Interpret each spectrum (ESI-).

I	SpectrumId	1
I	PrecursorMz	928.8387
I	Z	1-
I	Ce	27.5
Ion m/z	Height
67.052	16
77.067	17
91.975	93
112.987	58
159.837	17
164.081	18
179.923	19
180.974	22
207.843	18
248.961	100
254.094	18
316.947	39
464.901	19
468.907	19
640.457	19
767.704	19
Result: Likely salt cluster ion: C14H14O28Na13-. (p = 0.69). Eluted at 1345 s.

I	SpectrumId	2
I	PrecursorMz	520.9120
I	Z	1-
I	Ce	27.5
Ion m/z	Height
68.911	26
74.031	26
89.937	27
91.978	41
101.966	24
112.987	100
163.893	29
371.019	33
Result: Reads as inorganic or metal-containing ion. (p = 0.65). Eluted at 1350 s.

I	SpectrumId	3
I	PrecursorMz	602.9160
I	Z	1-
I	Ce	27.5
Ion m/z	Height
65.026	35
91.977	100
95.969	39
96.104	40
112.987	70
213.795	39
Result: Reads as inorganic or metal-containing ion. (p = 0.65). Eluted at 1352 s.

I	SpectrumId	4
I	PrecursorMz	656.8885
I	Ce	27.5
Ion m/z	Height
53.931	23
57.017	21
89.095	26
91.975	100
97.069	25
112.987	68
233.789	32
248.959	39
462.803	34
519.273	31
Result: Reads as inorganic or metal-containing ion. (p = 0.65). Eluted at 1356 s.

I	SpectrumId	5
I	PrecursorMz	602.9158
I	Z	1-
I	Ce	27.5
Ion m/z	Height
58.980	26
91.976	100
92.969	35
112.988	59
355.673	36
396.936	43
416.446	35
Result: Reads as inorganic or metal-containing ion. (p = 0.65). Eluted at 1374 s.

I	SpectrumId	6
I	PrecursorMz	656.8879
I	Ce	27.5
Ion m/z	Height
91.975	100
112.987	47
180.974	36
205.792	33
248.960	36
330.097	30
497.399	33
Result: Reads as inorganic or metal-containing ion. (p = 0.80). Eluted at 1377 s.

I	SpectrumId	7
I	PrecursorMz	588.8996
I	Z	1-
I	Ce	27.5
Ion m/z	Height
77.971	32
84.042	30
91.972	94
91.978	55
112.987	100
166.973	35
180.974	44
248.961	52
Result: Reads as inorganic or metal-containing ion. (p = 0.80). Eluted at 1395 s.

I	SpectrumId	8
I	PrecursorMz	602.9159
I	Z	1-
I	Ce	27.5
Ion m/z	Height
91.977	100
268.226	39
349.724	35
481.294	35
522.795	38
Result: Reads as inorganic or metal-containing ion. (p = 0.65). Eluted at 1395 s.

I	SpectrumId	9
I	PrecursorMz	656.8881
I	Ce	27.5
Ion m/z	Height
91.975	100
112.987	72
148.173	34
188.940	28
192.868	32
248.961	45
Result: Reads as inorganic or metal-containing ion. A better scan would help confirm this. (p = 0.78). Eluted at 1398 s.

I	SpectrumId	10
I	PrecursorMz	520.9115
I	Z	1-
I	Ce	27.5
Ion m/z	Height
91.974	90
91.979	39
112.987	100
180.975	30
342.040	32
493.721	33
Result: Reads as inorganic or metal-containing ion. (p = 0.80). Eluted at 1415 s.

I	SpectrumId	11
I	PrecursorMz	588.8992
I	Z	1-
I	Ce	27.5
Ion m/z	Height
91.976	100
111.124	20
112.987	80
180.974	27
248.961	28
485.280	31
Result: Reads as inorganic or metal-containing ion. (p = 0.80). Eluted at 1416 s.

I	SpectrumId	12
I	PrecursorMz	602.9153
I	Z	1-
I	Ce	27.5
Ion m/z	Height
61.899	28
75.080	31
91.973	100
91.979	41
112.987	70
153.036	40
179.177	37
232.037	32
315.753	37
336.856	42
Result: Reads as inorganic or metal-containing ion. (p = 0.65). Eluted at 1418 s.

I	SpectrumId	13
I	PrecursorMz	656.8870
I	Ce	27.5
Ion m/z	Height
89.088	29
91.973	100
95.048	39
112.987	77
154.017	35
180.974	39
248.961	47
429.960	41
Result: Reads as inorganic or metal-containing ion. (p = 0.65). Eluted at 1421 s.

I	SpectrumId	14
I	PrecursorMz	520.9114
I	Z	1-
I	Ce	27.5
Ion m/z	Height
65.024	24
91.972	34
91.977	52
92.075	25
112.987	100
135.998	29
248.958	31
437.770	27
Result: Reads as inorganic or metal-containing ion. (p = 0.80). Eluted at 1435 s.

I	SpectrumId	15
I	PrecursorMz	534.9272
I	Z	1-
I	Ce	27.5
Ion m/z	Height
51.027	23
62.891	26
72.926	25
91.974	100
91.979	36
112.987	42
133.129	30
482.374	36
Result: Reads as inorganic or metal-containing ion. (p = 0.65). Eluted at 1435 s.

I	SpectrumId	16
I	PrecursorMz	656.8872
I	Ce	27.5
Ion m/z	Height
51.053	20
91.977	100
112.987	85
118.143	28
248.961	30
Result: Reads as inorganic or metal-containing ion. (p = 0.65). Eluted at 1441 s.

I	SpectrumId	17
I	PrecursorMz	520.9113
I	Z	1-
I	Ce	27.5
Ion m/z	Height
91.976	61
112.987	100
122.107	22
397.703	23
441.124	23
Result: Reads as inorganic or metal-containing ion. (p = 0.65). Eluted at 1457 s.

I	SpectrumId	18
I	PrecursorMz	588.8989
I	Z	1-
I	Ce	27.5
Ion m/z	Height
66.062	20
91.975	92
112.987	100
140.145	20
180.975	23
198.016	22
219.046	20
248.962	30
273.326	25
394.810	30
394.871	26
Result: Reads as inorganic or metal-containing ion. (p = 0.65). Eluted at 1460 s.

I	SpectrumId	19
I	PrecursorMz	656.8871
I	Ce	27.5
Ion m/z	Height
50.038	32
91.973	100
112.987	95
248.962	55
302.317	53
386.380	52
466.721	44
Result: Reads as inorganic or metal-containing ion. (p = 0.65). Eluted at 1463 s.

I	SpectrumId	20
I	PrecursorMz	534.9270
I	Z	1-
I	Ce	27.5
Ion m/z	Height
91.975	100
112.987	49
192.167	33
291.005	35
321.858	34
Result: Reads as inorganic or metal-containing ion. (p = 0.65). Eluted at 1476 s.

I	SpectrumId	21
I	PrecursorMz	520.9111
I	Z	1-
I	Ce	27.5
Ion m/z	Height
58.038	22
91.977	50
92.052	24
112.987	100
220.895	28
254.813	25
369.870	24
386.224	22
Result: Reads as inorganic or metal-containing ion. A better scan would help confirm this. (p = 0.78). Eluted at 1478 s.

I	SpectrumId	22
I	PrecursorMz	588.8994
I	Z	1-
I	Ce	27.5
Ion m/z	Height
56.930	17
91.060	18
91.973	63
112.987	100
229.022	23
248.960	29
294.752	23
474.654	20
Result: Reads as inorganic or metal-containing ion. A better scan would help confirm this. (p = 0.78). Eluted at 1481 s.

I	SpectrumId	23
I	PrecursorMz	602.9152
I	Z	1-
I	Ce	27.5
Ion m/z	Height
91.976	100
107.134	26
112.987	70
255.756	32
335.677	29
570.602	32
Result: Reads as inorganic or metal-containing ion. (p = 0.65). Eluted at 1483 s.

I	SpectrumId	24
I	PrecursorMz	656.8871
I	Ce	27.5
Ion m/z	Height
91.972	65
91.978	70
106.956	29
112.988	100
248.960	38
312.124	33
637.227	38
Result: Reads as inorganic or metal-containing ion. (p = 0.80). Eluted at 1484 s.

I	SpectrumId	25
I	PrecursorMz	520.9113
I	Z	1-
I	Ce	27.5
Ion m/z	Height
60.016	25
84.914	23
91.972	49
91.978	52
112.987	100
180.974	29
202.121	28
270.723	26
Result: Reads as inorganic or metal-containing ion. (p = 0.80). Eluted at 1499 s.

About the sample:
Source: Mus musculus
Instrument: Thermo Q Exactive Orbitrap
Treatment: dimethyl fumarate
Material: blood plasma
Medium: linoleic acid-enriched diet
Sample: chromatography: Reversed phase; Thermo Acclaim C30 (150 x 2.1mm,3um); diet: LA; sample source: Plasma
Study: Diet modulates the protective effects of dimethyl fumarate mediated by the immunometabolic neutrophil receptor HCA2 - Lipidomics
